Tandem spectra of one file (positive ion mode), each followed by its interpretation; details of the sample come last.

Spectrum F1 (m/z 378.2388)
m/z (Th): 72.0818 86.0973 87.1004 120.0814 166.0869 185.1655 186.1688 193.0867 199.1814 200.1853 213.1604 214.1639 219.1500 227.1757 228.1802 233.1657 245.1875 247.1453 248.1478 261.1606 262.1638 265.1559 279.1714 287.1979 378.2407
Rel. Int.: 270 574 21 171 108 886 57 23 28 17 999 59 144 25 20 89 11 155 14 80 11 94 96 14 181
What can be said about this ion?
Small ions: 120.0814 C8H10N+, 86.0973 C5H12N+, 72.0818 C4H10N+. Elutes at 2.5 min.

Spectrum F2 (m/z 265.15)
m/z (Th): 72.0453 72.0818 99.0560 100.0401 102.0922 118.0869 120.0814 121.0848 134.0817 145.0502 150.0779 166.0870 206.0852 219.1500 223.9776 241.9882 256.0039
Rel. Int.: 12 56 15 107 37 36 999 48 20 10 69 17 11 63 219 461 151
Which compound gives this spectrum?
Small ions: 120.0814 C8H10N+, 100.0401 C4H6NO2+, 72.0818 C4H10N+. Elutes at 2.5 min.

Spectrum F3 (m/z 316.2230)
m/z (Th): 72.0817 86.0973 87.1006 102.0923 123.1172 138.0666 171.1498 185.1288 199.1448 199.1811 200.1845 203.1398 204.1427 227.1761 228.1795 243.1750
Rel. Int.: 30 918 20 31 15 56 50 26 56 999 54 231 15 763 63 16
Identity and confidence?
Small ions: 86.0973 C5H12N+. Elutes at 2.5 min.

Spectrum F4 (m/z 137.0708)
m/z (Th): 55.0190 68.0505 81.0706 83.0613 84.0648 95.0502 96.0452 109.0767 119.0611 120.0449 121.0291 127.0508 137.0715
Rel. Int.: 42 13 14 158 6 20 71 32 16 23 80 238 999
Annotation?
Small ions: 119.0611 C7H7N2+, 109.0767 C6H9N2+, 96.0452 C5H6NO+, 95.0502 C6H7O+, 83.0613 C4H7N2+, 81.0706 C6H9+, 68.0505 C4H6N+. Elutes at 2.5 min.

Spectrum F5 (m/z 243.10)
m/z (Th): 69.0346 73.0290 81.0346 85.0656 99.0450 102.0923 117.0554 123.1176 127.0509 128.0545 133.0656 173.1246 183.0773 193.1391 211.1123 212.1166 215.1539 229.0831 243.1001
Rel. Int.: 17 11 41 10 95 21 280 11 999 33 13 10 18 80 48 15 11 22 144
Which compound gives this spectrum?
Small ions: 127.0509 C5H7N2O2+, 117.0554 C5H9O3+, 99.0450 C5H7O2+. Elutes at 2.6 min.

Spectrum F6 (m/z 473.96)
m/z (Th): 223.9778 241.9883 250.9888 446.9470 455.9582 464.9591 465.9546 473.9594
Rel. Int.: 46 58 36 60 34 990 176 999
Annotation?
Reads as inorganic or metal-containing ion. Estimated probability 0.80. Elutes at 2.6 min.

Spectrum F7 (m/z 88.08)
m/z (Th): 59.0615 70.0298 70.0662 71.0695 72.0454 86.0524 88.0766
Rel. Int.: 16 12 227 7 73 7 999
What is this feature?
Unassigned. Elutes at 2.6 min.

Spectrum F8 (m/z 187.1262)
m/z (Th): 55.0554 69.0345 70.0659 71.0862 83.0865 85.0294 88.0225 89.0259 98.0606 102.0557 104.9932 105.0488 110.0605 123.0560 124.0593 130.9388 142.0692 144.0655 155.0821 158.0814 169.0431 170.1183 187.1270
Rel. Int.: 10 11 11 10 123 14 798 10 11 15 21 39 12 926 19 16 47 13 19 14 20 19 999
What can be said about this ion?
Small ions: 83.0865 C6H11+. Elutes at 2.6 min.

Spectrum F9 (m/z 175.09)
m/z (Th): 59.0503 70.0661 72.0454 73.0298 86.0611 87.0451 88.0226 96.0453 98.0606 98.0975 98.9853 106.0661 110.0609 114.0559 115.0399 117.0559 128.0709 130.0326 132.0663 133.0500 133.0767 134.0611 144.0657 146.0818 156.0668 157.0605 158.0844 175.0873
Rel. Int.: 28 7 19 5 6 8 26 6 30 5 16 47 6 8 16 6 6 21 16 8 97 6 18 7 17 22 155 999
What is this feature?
Small ions: 98.0606 C5H8NO+, 72.0454 C3H6NO+. Elutes at 2.6 min.

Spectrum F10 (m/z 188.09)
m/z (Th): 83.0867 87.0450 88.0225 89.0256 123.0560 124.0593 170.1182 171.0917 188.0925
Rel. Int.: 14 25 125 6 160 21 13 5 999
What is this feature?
Unassigned. Elutes at 2.6 min.

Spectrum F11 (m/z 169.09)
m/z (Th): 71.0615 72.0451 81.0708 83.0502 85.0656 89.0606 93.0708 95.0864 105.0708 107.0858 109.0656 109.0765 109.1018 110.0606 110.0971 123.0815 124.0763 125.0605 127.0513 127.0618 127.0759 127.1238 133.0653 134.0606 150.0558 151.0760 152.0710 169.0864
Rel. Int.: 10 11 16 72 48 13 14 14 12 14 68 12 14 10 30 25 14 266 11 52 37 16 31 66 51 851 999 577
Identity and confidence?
No annotation. Elutes at 2.6 min.

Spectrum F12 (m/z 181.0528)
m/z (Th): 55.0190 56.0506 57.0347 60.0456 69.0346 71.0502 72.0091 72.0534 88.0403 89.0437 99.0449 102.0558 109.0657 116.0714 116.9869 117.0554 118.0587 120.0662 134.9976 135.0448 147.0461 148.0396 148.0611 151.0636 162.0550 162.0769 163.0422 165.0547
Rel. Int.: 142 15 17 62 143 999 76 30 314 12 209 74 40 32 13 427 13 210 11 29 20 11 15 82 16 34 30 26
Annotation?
Small ions: 120.0662 C4H10NO3+, 117.0554 C5H9O3+, 102.0558 C4H8NO2+, 71.0502 C4H7O+. Elutes at 2.6 min.

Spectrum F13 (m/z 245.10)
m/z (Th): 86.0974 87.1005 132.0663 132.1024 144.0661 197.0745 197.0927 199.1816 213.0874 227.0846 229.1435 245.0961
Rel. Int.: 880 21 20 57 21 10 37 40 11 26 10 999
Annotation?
Small ions: 86.0974 C5H12N+. Elutes at 2.6 min.

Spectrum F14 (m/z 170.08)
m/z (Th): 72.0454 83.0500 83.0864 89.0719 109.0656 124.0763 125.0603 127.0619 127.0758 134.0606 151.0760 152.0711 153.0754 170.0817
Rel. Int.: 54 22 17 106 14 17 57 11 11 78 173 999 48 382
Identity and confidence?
Small ions: 125.0603 C7H9O2+, 89.0719 C3H9N2O+, 72.0454 C3H6NO+. Elutes at 2.6 min.

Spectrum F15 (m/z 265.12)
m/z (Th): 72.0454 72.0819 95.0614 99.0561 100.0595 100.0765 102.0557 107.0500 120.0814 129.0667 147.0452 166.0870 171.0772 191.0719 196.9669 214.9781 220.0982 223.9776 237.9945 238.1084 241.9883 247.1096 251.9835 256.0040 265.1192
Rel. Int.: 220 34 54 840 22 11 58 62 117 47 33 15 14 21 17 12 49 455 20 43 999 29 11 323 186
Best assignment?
Small ions: 120.0814 C8H10N+, 107.0500 C7H7O+, 102.0557 C4H8NO2+, 99.0561 C4H7N2O+, 95.0614 C5H7N2+, 72.0454 C3H6NO+. Elutes at 2.6 min.

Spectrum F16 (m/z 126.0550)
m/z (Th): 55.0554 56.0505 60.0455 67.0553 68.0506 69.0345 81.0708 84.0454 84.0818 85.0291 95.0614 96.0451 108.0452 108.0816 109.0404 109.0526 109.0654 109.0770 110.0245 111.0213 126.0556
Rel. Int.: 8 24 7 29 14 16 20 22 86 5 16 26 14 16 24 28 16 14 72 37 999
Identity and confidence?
Small ions: 110.0245 C5H4NO2+, 108.0452 C6H6NO+, 96.0451 C5H6NO+, 85.0291 C4H5O2+, 84.0454 C4H6NO+, 69.0345 C4H5O+, 67.0553 C5H7+, 56.0505 C3H6N+. Elutes at 2.7 min.

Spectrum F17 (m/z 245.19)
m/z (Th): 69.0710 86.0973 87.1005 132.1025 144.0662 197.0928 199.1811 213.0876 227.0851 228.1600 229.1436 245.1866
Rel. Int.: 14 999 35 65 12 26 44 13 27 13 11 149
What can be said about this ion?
Unassigned. Elutes at 2.7 min.

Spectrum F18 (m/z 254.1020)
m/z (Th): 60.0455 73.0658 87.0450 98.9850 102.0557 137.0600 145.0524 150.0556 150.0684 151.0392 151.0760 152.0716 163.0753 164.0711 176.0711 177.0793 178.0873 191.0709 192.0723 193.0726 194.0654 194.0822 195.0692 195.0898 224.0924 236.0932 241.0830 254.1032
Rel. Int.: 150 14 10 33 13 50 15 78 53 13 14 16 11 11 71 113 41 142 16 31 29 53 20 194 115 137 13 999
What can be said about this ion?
Small ions: 152.0716 C8H10NO2+, 102.0557 C4H8NO2+, 87.0450 C4H7O2+, 73.0658 C4H9O+. Elutes at 2.7 min.

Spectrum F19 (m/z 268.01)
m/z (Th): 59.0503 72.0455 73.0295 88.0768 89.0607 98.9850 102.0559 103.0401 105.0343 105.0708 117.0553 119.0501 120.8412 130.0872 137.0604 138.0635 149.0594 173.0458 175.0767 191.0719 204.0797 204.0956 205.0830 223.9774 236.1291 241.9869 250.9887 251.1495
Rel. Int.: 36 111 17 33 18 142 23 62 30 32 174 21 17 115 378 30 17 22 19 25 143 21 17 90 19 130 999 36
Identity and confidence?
No confident match or formula. Elutes at 2.7 min.

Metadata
Organism: Avena barbata
Instrument: Q Exactive
Preparation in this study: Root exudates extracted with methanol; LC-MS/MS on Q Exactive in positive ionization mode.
This injection: time: 6 weeks; material: root exudate; setting: hydroponic culture; method: positive mode, MS/MS, Q Exactive; extract: methanol
Title: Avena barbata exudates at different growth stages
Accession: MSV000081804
